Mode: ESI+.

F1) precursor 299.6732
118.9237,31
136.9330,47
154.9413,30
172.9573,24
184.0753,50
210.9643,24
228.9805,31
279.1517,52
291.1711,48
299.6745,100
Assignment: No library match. Formula: undetermined. RT = 512 s

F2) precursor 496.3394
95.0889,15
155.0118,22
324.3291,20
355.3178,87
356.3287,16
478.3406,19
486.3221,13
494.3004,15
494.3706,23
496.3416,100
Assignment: Ion formula probably C24H51NO7P+. RT = 536 s

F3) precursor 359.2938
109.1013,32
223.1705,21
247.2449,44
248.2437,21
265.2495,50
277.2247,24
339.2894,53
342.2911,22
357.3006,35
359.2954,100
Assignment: Ion formula C24H39O2+; adduct and structure open. This scan alone may not settle the call. Much of the strong signal is not assigned to this ion. RT = 498 s

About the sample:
Sample origin: Mus musculus
Acquired on: maXis
Treatment: high-fat diet
Strain: C57Bl/6
Material: feces
Genotype: wild type
Method: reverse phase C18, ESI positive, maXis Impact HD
Extract: ethanol-water (9:1)
Antibiotics: none
Health: T1d, NASH driven HCC
Time: 6 months
Dataset: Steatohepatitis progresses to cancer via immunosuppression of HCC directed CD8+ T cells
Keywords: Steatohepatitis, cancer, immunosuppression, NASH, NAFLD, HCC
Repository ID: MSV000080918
